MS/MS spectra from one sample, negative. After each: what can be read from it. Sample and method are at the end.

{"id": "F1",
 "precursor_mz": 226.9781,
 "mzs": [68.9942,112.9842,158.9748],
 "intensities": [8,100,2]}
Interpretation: Likely inorganic or metal-containing ion. This scan alone may not settle the call. Retention time: 1267 s. Collision energy 21.5.

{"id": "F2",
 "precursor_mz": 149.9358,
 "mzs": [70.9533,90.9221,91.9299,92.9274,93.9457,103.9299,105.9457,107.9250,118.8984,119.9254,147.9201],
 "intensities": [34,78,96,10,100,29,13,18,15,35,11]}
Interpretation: Likely inorganic or metal-containing ion. Retention time: 1267 s. Collision energy 21.5.

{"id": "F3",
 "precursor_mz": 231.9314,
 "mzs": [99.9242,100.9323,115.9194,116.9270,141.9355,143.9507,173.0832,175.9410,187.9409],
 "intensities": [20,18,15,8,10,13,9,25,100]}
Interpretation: Likely inorganic or metal-containing ion. Retention time: 1269 s. Collision energy 21.5.

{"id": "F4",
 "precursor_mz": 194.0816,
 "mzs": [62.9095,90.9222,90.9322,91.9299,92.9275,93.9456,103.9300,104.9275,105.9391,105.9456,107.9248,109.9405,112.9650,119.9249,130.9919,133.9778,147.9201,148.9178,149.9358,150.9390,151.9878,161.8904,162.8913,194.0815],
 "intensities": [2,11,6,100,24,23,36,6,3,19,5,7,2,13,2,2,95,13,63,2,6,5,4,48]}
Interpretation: Likely inorganic or metal-containing ion. The spectrum may be mixed. Retention time: 1270 s. Collision energy 21.5.

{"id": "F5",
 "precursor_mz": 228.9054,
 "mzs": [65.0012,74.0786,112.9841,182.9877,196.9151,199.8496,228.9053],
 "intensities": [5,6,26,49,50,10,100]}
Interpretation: Likely inorganic or metal-containing ion. Retention time: 1271 s. Collision energy 21.5.

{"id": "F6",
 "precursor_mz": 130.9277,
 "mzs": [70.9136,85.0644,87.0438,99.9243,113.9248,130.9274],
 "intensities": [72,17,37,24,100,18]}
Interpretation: Likely inorganic or metal-containing ion. The spectrum may be mixed. Retention time: 1273 s. Collision energy 21.5.

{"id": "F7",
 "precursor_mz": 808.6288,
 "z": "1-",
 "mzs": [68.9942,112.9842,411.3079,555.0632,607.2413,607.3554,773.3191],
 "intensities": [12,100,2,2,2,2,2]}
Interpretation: Best ion formula, uncertain: C45H87NNaO9-. Another ion of the same compound would help confirm this. Retention time: 1274 s. Collision energy 21.5.

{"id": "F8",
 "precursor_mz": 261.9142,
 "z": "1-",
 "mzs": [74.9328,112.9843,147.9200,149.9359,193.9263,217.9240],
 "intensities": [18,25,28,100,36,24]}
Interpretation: Likely inorganic or metal-containing ion. Retention time: 1274 s. Collision energy 21.5.

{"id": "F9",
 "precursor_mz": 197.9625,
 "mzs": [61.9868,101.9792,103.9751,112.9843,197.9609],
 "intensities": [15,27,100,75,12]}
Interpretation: Likely inorganic or metal-containing ion. Retention time: 1275 s. Collision energy 21.5.

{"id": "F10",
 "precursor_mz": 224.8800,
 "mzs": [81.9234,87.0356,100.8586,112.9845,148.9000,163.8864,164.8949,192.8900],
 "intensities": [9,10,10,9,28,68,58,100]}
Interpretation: Likely inorganic or metal-containing ion. Retention time: 1276 s. Collision energy 21.5.

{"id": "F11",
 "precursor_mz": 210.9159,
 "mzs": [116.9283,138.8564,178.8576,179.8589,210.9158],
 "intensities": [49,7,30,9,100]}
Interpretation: Likely inorganic or metal-containing ion. Retention time: 1277 s. Collision energy 21.5.

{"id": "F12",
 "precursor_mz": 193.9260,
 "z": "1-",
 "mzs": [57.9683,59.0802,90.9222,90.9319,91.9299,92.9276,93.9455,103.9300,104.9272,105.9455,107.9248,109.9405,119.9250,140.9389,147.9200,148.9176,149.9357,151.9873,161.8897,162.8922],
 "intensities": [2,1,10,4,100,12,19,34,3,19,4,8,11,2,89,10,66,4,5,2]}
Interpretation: Likely inorganic or metal-containing ion. Retention time: 1277 s. Collision energy 21.5.

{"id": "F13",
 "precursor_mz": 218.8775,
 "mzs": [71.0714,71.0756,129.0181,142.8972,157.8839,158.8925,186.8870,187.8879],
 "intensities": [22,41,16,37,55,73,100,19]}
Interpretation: Likely inorganic or metal-containing ion. Retention time: 1277 s. Collision energy 21.5.

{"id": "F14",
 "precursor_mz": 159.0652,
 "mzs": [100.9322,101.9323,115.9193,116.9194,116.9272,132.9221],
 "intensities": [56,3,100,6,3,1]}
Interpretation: Likely inorganic or metal-containing ion. The spectrum may be mixed. Retention time: 1277 s. Collision energy 21.5.

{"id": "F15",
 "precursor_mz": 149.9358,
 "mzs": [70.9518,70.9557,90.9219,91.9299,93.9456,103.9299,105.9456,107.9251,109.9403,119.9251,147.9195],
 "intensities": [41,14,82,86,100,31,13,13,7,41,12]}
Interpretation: Likely inorganic or metal-containing ion. Retention time: 1278 s. Collision energy 21.5.

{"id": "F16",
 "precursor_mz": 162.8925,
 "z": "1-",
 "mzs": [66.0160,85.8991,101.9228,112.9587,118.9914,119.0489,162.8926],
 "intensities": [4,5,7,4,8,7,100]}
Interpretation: Likely inorganic or metal-containing ion. This scan alone may not settle the call. Retention time: 1278 s. Collision energy 21.5.

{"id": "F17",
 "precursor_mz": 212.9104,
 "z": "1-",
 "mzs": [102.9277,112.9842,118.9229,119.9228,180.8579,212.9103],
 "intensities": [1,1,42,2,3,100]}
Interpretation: Likely inorganic or metal-containing ion. Retention time: 1278 s. Collision energy 21.5.

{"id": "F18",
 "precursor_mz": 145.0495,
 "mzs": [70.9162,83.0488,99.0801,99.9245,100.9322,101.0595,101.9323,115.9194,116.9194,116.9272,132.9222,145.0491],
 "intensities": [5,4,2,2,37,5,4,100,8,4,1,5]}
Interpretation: Likely inorganic or metal-containing ion. The spectrum may be mixed. Retention time: 1278 s. Collision energy 21.5.

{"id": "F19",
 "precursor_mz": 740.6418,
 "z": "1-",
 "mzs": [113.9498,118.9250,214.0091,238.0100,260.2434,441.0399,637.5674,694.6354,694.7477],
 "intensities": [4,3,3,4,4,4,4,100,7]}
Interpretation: Best ion formula, uncertain: C44H86NO7-. Class: Sphingolipids. Retention time: 1279 s. Collision energy 21.5.
Peaks:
  m/z 694.6354 C43H84NO5-

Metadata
Organism: Solanum lycopersicum
Instrument: Thermo Q Exactive Plus Orbitrap
Run details: material: roots; treatment: hypoxia (48 h waterlogging); extract: isopropanol/chloroform/methanol lipid extraction; method: C30 reversed phase, negative mode; strain: Moneymaker; chromatography: Reversed phase; Thermo Accucore C30 (150 x 2.1mm,2.6um)
Dataset: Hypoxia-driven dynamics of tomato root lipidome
